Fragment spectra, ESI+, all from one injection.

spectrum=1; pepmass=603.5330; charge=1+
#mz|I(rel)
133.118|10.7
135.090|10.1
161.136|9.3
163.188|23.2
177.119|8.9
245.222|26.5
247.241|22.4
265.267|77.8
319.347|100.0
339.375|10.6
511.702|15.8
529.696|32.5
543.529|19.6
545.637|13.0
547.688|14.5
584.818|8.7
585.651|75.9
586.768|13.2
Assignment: Best ion formula, uncertain: C39H71O4+. Some main peaks are unassigned, so the spectrum may be mixed. Elutes at 51.5 min.

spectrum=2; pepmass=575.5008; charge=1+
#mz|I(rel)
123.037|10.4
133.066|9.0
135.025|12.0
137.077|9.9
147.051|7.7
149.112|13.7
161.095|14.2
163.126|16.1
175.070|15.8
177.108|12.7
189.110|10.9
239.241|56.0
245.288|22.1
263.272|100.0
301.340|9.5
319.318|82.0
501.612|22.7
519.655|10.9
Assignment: The ion is C37H67O4+. A better scan would help confirm this. Elutes at 53.7 min.

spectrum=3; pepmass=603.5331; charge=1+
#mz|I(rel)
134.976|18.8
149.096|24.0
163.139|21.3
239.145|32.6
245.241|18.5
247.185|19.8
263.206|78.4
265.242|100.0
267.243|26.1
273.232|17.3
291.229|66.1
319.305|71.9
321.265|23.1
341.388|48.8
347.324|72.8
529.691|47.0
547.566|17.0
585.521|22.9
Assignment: The ion is C39H71O4+. A better scan would help confirm this. Some main peaks are unassigned, so the spectrum may be mixed. Elutes at 50.0 min.

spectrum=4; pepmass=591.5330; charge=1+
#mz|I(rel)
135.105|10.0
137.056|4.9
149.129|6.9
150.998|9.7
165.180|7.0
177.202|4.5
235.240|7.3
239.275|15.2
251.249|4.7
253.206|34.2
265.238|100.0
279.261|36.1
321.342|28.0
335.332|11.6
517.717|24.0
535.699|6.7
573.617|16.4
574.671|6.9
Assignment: Best ion formula, uncertain: C38H71O4+. Some main peaks are unassigned, so the spectrum may be mixed. Elutes at 50.9 min.

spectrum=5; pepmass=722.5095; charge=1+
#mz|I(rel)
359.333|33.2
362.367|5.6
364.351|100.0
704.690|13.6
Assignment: The ion is C41H73NO7P+. A better scan would help confirm this. Some main peaks are unassigned, so the spectrum may be mixed. Elutes at 53.1 min.

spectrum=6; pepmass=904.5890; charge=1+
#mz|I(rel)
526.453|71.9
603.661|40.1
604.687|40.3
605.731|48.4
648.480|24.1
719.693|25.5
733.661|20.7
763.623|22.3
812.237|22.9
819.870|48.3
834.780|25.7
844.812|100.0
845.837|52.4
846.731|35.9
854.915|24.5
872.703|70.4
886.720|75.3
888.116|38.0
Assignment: Best ion formula, uncertain: C47H87NO13P+. Some main peaks are unassigned, so the spectrum may be mixed. Elutes at 49.9 min.

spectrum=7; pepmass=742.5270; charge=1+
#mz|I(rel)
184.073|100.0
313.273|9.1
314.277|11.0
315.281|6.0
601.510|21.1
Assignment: Best ion formula, uncertain: C41H75NO8P+. The selected precursor is its M+2 isotope peak. Estimated probability 0.60. Elutes at 53.5 min.

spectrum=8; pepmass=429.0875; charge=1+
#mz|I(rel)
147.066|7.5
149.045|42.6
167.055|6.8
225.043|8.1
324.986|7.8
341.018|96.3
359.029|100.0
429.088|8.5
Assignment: Reads as siloxane background ion. Estimated probability 0.95. Elutes at 50.0 min.

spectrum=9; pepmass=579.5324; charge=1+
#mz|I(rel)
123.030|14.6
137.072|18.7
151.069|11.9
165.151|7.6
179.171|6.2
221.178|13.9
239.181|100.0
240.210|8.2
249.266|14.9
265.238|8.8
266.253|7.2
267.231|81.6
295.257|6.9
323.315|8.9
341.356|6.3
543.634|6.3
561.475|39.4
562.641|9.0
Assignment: The ion is C37H71O4+. A better scan would help confirm this. Elutes at 51.4 min.

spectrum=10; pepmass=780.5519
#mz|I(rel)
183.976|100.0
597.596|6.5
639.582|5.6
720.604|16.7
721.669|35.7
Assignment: Best ion formula, uncertain: C44H79NO8P+. Estimated probability 0.71. Elutes at 52.4 min.
Peak assignments: 597.596 = C42H77O+

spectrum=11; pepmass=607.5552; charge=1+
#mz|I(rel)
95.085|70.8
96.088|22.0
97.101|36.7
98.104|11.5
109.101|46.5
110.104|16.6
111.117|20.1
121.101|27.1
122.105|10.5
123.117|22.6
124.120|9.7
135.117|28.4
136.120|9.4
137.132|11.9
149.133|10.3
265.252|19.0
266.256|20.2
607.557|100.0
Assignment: By mass alone: 149.133 C11H17+, 137.132 C10H17+, 135.117 C10H15+, 123.117 C9H15+, 121.101 C9H13+, 111.117 C8H15+, 109.101 C8H13+, 97.101 C7H13+, 95.085 C7H11+. Elutes at 52.0 min.

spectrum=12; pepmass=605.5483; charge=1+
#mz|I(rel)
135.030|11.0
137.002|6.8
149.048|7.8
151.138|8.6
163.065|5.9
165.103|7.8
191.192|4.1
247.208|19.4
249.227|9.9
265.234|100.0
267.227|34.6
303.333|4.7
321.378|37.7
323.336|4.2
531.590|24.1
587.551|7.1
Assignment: The ion is C39H73O4+. A better scan would help confirm this. Some main peaks are unassigned, so the spectrum may be mixed. Elutes at 51.7 min.

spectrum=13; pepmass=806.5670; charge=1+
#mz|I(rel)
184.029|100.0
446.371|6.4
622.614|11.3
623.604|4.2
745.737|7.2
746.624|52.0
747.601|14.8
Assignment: Best ion formula, uncertain: C46H81NO8P+. Class: Glycerophospholipids. Estimated probability 0.80. Elutes at 51.4 min.
Peak assignments: 184.029 = C8H9O3P+•

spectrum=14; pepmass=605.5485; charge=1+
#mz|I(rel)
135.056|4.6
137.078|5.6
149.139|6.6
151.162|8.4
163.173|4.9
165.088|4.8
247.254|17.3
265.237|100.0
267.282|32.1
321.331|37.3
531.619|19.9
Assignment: The ion is C39H73O4+. A better scan would help confirm this. Some main peaks are unassigned, so the spectrum may be mixed. Elutes at 52.7 min.

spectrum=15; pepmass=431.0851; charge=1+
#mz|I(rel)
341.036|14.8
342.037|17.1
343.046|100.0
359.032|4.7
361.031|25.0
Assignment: Tentative formulas, best first: C15H19N4O9S+, score 0.55. The first would be C15H18N4O9S as [M+H]+. Assuming C15H19N4O9S+: fragments: 361.031 C12H13N2O9S+, 342.037 C12H12N3O7S+, 341.036 C11H9N4O9+. Elutes at 50.1 min.

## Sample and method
Organism: Papio anubis
Mass spectrometer: LTQ Orbitrap Velos (Thermo Scientific)
Material: fetal cardiac tissue
Study: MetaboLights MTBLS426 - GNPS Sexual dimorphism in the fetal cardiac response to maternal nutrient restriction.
Keywords: Papio anubis
Accession: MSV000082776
